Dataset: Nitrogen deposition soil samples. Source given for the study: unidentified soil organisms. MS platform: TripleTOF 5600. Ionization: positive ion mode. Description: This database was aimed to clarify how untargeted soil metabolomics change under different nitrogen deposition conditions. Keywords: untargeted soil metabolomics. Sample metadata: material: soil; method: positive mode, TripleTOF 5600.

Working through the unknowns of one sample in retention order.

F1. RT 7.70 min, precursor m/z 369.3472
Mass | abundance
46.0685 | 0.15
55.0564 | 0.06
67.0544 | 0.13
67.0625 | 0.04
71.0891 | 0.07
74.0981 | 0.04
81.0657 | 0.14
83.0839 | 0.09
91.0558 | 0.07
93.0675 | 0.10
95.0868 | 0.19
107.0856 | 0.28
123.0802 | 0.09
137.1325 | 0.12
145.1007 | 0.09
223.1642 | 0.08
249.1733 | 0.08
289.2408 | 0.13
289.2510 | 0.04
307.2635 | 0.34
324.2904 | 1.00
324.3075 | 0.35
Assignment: Precursor loses C2H7N to 324.2904. Low-mass fragments fit 95.0868 C7H11+.

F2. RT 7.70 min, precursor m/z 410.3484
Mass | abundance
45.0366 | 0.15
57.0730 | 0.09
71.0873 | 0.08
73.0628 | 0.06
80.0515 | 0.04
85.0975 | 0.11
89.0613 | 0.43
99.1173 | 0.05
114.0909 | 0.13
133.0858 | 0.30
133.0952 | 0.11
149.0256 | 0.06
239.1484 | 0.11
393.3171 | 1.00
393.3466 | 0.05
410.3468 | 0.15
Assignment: Composition C21H48NO6+; not identified further. A better scan would help confirm this.

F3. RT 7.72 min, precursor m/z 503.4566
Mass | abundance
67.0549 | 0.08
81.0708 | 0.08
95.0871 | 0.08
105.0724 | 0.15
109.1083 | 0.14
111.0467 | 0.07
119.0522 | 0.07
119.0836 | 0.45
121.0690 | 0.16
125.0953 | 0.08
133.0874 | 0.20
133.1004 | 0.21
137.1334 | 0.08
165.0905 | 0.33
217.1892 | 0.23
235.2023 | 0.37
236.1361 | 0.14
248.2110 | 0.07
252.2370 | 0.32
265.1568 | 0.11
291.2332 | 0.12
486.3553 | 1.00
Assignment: Tentative composition C32H59N2O2+. Another ion of the same compound would help confirm this. Much of the strong signal is not assigned to this ion.

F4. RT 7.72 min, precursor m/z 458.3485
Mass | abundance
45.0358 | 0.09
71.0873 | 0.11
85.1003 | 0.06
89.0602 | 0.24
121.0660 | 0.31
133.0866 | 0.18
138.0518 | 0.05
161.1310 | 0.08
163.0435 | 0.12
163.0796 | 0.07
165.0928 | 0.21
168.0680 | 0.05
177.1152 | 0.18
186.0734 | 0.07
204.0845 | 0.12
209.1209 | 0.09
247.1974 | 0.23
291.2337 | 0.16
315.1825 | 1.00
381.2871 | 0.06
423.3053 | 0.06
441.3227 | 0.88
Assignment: [M+NH4]+ of C25H44O6; a weak lead is CCCCCCC(C)(C)c1ccc(OCCOCCOCCOCCOCCO)cc1 or something close to it. Likely class: Benzene and substituted derivatives.
Candidates for C25H44O6 [M+NH4]+, with the chance of each: CCCCCCC(C)(C)c1ccc(OCCOCCOCCOCCOCCO)cc1 0.38; CCCCCCCCCc1ccc(OCCOCCOCCOCCOCCO)cc1 0.12; CCC(C)CCC(CC)c1ccc(OCCOCCOCCOCCOCCO)cc1 0.03; something else 0.47
Assigned peaks: 85.1003: C6H13+; 121.0660: C8H9O+; 165.0928: C10H13O2+; 315.1825: C16H27O6+ loss of C9H21N; 441.3227: C25H45O6+ loss of NH3

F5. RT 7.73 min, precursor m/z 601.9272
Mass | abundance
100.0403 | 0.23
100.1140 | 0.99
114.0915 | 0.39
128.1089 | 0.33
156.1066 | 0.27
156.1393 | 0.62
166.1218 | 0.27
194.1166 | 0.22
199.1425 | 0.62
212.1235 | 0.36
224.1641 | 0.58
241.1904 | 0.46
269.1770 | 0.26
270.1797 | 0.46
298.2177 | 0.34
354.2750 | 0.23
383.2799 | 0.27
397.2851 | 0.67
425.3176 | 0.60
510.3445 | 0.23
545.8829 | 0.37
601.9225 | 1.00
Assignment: Low-mass fragments fit 128.1089 C7H14NO+, 100.1140 C6H14N+, 100.0403 C4H6NO2+.

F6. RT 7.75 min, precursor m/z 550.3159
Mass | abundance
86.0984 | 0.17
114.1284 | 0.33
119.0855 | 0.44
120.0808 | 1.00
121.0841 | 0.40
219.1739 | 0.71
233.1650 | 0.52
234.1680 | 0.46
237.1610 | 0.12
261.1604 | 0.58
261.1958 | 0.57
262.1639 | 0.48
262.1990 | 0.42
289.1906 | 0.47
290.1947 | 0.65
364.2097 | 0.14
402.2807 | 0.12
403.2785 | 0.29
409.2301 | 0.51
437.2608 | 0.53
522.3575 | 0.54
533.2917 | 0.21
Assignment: Precursor loses NH3 to 533.2917. Low-mass fragments fit 114.1284 C7H16N+.

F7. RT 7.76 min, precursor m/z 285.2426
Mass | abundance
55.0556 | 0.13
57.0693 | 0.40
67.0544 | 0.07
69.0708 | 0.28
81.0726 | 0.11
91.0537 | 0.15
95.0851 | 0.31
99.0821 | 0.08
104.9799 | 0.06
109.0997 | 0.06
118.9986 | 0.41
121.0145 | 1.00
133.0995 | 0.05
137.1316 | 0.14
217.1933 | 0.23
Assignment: C17H33O3+; most likely C17H32O3 as [M+H]+. No structure assigned.

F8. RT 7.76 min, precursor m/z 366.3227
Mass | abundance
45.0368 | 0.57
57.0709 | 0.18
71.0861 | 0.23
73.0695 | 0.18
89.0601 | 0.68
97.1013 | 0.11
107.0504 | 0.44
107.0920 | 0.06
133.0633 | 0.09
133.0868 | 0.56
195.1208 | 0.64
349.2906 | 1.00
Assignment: Composition C19H44NO5+; not identified further. A better scan would help confirm this.

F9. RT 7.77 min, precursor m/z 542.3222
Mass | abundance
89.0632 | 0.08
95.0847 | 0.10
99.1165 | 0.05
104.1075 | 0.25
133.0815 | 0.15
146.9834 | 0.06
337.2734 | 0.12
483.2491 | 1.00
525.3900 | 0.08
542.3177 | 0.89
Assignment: C26H50NNaO7P+; most likely C26H50NO7P as [M+Na]+. No structure assigned. Likely class: Glycerophospholipids.
Assigned peaks: 99.1165: C7H15+; 104.1075: C5H14NO+; 483.2491: C23H41NaO7P+ loss of C3H9N; 542.3177: C26H50NNaO7P+ precursor

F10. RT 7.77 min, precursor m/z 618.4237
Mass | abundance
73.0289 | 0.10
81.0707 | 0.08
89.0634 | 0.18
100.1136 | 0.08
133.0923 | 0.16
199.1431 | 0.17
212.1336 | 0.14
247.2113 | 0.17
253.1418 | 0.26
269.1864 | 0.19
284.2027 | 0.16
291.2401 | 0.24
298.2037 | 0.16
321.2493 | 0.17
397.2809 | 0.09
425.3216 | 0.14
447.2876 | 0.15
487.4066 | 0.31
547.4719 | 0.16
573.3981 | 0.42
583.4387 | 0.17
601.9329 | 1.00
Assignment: Low-mass fragments fit 100.1136 C6H14N+, 81.0707 C6H9+, 73.0289 C3H5O2+.

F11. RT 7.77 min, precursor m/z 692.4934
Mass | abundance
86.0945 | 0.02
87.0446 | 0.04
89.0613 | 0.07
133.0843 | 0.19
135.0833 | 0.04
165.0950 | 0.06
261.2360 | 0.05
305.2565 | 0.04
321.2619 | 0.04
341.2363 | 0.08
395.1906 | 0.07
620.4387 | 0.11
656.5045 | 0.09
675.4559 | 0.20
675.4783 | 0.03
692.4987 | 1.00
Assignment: Low-mass fragments fit 89.0613 C4H9O2+, 87.0446 C4H7O2+. Possible markers: 89.0613 (polyethylene glycol unit).

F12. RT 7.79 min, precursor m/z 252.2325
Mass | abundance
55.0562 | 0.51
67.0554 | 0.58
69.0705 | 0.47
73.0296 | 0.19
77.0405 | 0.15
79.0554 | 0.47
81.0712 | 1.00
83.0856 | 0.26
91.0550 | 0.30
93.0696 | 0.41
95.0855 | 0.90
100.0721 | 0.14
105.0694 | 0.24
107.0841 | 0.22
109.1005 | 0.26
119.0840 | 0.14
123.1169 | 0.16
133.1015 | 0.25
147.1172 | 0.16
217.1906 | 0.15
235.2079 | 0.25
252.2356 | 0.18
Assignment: Tentatively the lipid FA 16:2 amide (C16H29NO, [M+H]+).
Assigned peaks: 67.0554: C5H7+ loss of C11H23NO; 69.0705: C5H9+ loss of C11H21NO; 79.0554: C6H7+ loss of C10H23NO; 81.0712: C6H9+ loss of C10H21NO; 83.0856: C6H11+ loss of C10H19NO; 91.0550: C7H7+ loss of C9H23NO; 93.0696: C7H9+ loss of C9H21NO; 95.0855: C7H11+ loss of C9H19NO; 105.0694: C8H9+ loss of C8H21NO; 109.1005: C8H13+ loss of C8H17NO; 123.1169: C9H15+ loss of C7H15NO; 133.1015: C10H13+ loss of C6H17NO; 235.2079: C16H27O+ loss of NH3; 252.2356: C16H30NO+ precursor

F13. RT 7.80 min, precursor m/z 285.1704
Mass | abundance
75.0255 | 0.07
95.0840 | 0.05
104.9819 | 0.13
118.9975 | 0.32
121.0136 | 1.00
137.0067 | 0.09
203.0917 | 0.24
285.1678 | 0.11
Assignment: Candidate ion formulas, none certain: C15H25O5+ 0.45.

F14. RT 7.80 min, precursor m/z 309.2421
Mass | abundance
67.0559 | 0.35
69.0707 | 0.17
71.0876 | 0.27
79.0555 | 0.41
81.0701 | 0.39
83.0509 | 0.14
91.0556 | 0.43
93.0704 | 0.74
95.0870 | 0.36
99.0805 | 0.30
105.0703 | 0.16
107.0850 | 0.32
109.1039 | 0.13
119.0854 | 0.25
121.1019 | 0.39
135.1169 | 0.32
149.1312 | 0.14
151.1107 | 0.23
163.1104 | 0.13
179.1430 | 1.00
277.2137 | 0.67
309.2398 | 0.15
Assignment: Tentatively the lipid FA 18:3;O methyl ester (C19H32O3, [M+H]+).
Assigned peaks: 67.0559: C5H7+; 69.0707: C5H9+; 79.0555: C6H7+; 81.0701: C6H9+; 83.0509: C5H7O+; 91.0556: C7H7+; 93.0704: C7H9+; 95.0870: C7H11+; 99.0805: C6H11O+; 105.0703: C8H9+; 107.0850: C8H11+; 119.0854: C9H11+ loss of C10H22O3; 121.1019: C9H13+ loss of C10H20O3; 135.1169: C10H15+ loss of C9H18O3; 151.1107: C10H15O+ loss of C9H18O2; 179.1430: C12H19O+ loss of C7H14O2; 309.2398: C19H33O3+ precursor

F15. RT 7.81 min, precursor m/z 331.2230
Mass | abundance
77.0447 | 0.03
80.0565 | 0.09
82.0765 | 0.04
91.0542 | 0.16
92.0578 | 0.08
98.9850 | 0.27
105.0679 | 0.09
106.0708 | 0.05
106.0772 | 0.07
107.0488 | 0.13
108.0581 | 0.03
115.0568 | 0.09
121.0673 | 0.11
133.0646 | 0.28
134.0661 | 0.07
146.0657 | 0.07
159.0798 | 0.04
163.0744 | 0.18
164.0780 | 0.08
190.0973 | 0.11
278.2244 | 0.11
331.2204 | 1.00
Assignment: Candidate ion formulas, none certain: C19H32NaO3+ 0.11.
